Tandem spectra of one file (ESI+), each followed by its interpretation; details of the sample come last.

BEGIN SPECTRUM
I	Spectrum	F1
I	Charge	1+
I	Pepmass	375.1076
94.0537:4
121.1196:4
127.0384:11 "C6H7O3+"
175.0393:5 "C10H7O3+"
211.0746:8 "C14H11O2+"
236.0472:8
239.0708:7
240.0775:17 "C15H12O3+•"
251.0699:12 "C16H11O3+"
268.0733:17
279.0647:16 "C17H11O4+"
283.0963:58 "C17H15O4+"
285.0766:9
296.0684:9
299.0914:100 "C17H15O5+"
311.0915:42
315.0858:7 "C17H15O6+"
329.1019:24
END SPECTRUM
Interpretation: C19H19O8+; most likely C19H18O8 as [M+H]+. No structure assigned. RT = 3.7 min.
Ranked candidates for C19H18O8 [M+H]+: COc1cc(C2Oc3c(OC)cc(C(=O)C(=O)O)cc3C2CO)ccc1O (in silico): 0.16; not listed: 0.84

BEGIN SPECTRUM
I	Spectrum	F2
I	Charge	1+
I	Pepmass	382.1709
85.0645:4
90.0548:81 "C3H8NO2+"
95.0491:4 "C6H7O+"
98.0236:6 "C4H4NO2+"
103.0749:7 "C5H11O2+"
116.0339:18 "C4H6NO3+"
124.0755:9 "C7H10NO+"
136.0755:5 "C8H10NO+"
142.0865:7 "C7H12NO2+"
160.0969:5 "C7H14NO3+"
166.0863:8 "C9H12NO2+"
174.1129:4 "C8H16NO3+"
184.0967:61 "C9H14NO3+"
202.1072:81 "C9H16NO4+"
220.1178:100 "C9H18NO5+"
END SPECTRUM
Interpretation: Tentatively CC(C)(COC1OC(CO)C(O)C(O)C1O)C(O)C(=O)NCCC(=O)O or a related isomer (C15H27NO10, [M+H]+). Class: Fatty Acyls. RT = 3.6 min.
Ranked candidates for C15H27NO10 [M+H]+: CC(C)(COC1OC(CO)C(O)C(O)C1O)C(O)C(=O)NCCC(=O)O: 0.23; not listed: 0.77

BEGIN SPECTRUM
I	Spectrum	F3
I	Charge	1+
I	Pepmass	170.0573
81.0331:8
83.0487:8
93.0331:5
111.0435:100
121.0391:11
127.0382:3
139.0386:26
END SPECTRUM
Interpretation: Small ions: 139.0386 C7H7O3+, 111.0435 C6H7O2+, 93.0331 C6H5O+, 81.0331 C5H5O+. Formula: undetermined. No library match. RT = 3.3 min

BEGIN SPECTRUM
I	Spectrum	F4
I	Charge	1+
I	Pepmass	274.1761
85.1839:4
86.0959:100 "C5H12N+"
103.0121:4
157.1330:19 "C8H17N2O+"
168.2441:5
171.4198:4
173.5064:19
END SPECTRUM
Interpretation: C12H24N3O4+; most likely C12H23N3O4 as [M+H]+. No structure assigned. RT = 3.9 min.
Ranked candidates for C12H23N3O4 [M+H]+: Ala-Leu-Ala, CC(C)CC(NC(=O)C(C)N)C(=O)NC(C)C(=O)O: 0.37; Leu-Ala-Ala, CC(C)CC(N)C(=O)NC(C)C(=O)NC(C)C(=O)O: 0.12; Ala-Ile-Ala, CCC(C)C(NC(=O)C(C)N)C(=O)NC(C)C(=O)O: 0.06; not listed: 0.45

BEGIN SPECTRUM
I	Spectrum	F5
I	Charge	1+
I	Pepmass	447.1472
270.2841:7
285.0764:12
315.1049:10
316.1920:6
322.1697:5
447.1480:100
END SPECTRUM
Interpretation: Ion formula probably C17H28NaO12+. This scan alone may not settle the call. RT = 3.2 min

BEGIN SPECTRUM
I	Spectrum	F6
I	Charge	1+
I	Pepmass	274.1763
86.0960:100 "C5H12N+"
157.1328:27 "C8H17N2O+"
173.5001:40
173.5193:29
198.7736:5
234.5231:6
END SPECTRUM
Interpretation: C12H24N3O4+; most likely C12H23N3O4 as [M+H]+. No structure assigned. RT = 3.8 min.
Ranked candidates for C12H23N3O4 [M+H]+: Ala-Leu-Ala, CC(C)CC(NC(=O)C(C)N)C(=O)NC(C)C(=O)O: 0.40; Leu-Ala-Ala, CC(C)CC(N)C(=O)NC(C)C(=O)NC(C)C(=O)O: 0.11; Ala-Ile-Ala, CCC(C)C(NC(=O)C(C)N)C(=O)NC(C)C(=O)O: 0.07; Ile-Ala-Ala, CCC(C)C(N)C(=O)NC(C)C(=O)NC(C)C(=O)O: 0.04; not listed: 0.38

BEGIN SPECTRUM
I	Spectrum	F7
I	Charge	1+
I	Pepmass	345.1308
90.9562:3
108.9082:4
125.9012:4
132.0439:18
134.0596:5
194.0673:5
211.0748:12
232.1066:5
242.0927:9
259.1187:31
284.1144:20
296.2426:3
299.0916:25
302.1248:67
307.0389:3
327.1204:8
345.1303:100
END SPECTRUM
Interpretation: Reads as calcium adduct ion (CaC11H26N2O6Na+). RT = 3.4 min

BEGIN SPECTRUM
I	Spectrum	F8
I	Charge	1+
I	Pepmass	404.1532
155.9347:5
174.0539:8 "C10H8NO2+"
192.0667:6
219.0507:6
224.0907:14
234.9954:6
241.0143:7
242.0184:8
242.0995:47 "C9H17NNaO5+"
280.1859:6
315.1040:10 "C12H20NaO8+"
386.1412:13 "C15H25NNaO9+"
404.1523:100 "C15H27NNaO10+ (precursor)"
END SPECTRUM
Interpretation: Ion formula probably C15H27NNaO10+. RT = 3.1 min.
Ranked candidates for C15H27NO10 [M+Na]+: CC(C)(COC1OC(CO)C(O)C(O)C1O)C(O)C(=O)NCCC(=O)O: 0.11; CC(=O)NC1C(C)OC(CO)C(OC2OC(CO)C(O)C(O)C2O)C1O: 0.05; CC(=O)NC1C(C)OC(CO)C(O)C1OC1OC(CO)C(O)C(O)C1O: 0.04; not listed: 0.80

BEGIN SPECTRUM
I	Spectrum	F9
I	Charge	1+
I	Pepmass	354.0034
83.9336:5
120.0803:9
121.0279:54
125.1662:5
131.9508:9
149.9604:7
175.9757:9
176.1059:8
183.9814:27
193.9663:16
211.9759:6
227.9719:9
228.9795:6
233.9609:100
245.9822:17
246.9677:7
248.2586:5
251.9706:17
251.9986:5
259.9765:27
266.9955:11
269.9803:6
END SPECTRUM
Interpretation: Likely inorganic or metal-containing ion. RT = 3.2 min

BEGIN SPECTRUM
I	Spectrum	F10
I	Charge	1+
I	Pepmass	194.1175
107.0491:19 "C7H7O+"
108.8341:5
135.0443:100 "C8H7O2+"
148.5138:13
158.6116:6
167.1842:6
173.5126:13
END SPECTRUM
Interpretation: The ion is C11H16NO2+. RT = 3.1 min

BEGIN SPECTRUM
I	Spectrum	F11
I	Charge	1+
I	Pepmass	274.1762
86.0959:100 "C5H12N+"
157.1329:18 "C8H17N2O+"
173.5054:27
END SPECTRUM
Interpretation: C12H24N3O4+; most likely C12H23N3O4 as [M+H]+. No structure assigned. RT = 3.8 min.
Ranked candidates for C12H23N3O4 [M+H]+: Ala-Leu-Ala, CC(C)CC(NC(=O)C(C)N)C(=O)NC(C)C(=O)O: 0.37; Leu-Ala-Ala, CC(C)CC(N)C(=O)NC(C)C(=O)NC(C)C(=O)O: 0.16; Ala-Ile-Ala, CCC(C)C(NC(=O)C(C)N)C(=O)NC(C)C(=O)O: 0.08; Ile-Ala-Ala, CCC(C)C(N)C(=O)NC(C)C(=O)NC(C)C(=O)O: 0.04; not listed: 0.35

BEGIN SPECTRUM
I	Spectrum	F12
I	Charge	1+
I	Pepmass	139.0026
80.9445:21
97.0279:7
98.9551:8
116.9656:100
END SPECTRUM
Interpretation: Likely inorganic or metal-containing ion. RT = 3.5 min

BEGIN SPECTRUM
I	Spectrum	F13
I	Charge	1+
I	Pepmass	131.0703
95.0487:100 "C6H7O+"
96.0441:11
104.0490:55
105.0332:7
105.0443:27
END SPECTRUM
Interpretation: C6H11O3+; most likely C6H10O3 as [M+H]+. No structure assigned. RT = 3.8 min

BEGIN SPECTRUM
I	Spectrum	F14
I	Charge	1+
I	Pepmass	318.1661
86.0960:100 "C5H12N+"
143.1174:9 "C7H15N2O+"
157.1331:21 "C8H17N2O+"
185.1641:12 "C10H21N2O+"
END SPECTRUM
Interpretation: C13H24N3O6+; most likely C13H23N3O6 as [M+H]+. No structure assigned. RT = 3.2 min.
Ranked candidates for C13H23N3O6 [M+H]+: Leu-Ala-Asp, CC(C)CC(N)C(=O)NC(C)C(=O)NC(CC(=O)O)C(=O)O: 0.37; Ile-Ala-Asp, CCC(C)C(N)C(=O)NC(C)C(=O)NC(CC(=O)O)C(=O)O: 0.06; Leu-Gly-Glu, CC(C)CC(N)C(=O)NCC(=O)NC(CCC(=O)O)C(=O)O: 0.05; Ala-Leu-Asp, CC(C)CC(NC(=O)C(C)N)C(=O)NC(CC(=O)O)C(=O)O: 0.04; Ala-Ile-Asp, CCC(C)C(NC(=O)C(C)N)C(=O)NC(CC(=O)O)C(=O)O: 0.03; not listed: 0.45

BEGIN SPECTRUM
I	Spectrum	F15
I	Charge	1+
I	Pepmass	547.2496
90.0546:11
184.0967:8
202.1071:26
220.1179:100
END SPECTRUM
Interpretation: Formula candidates: C24H39N2O12+ 0.70. If C24H39N2O12+: fragment formulas: 220.1179 C9H18NO5+, 202.1071 C9H16NO4+, 184.0967 C9H14NO3+, 90.0546 C3H8NO2+. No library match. RT = 3.6 min

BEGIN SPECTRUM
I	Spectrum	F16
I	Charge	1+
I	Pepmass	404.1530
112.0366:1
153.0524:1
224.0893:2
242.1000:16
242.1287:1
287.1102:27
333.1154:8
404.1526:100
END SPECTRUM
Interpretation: C15H27NNaO10+; most likely C15H27NO10 as [M+Na]+. No structure assigned. RT = 3.6 min

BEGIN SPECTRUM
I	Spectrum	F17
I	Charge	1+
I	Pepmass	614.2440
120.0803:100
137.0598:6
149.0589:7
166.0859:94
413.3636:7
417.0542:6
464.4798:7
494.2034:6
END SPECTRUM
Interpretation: Small ions: 166.0859 C9H12NO2+, 120.0803 C8H10N+. Formula: undetermined. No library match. RT = 3.5 min

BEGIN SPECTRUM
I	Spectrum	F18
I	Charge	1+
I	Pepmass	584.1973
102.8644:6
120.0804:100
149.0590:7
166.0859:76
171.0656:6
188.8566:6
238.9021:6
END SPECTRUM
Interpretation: Formula candidates: C26H34NO14+ 0.75. The first would be C26H30O14 as [M+NH4]+. If C26H34NO14+: fragment formulas: 171.0656 C8H11O4+, 166.0859 C9H12NO2+, 149.0590 C9H9O2+. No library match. RT = 3.6 min

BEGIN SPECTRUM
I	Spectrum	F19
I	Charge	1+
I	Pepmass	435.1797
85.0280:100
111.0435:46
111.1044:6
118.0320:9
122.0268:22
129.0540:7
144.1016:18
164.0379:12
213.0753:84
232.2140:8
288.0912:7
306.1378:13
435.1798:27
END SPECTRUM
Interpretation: Formula candidates: C18H31N2O8S+ 0.56. If C18H31N2O8S+: fragments: 213.0753 C10H13O5+, 164.0379 C5H10NO3S+, 144.1016 C7H14NO2+, 129.0540 C6H9O3+, 122.0268 C3H8NO2S+, 118.0320 C4H8NOS+, 111.0435 C6H7O2+, 85.0280 C4H5O2+. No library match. RT = 3.7 min

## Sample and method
Sample origin: Sorghum bicolor
MS platform: Orbitrap Fusion
Sample: strain: accession PI29; material: root; method: HSS T3 reversed-phase LC, positive ESI, Orbitrap Fusion
Project: Sorghum Root Metabolomics
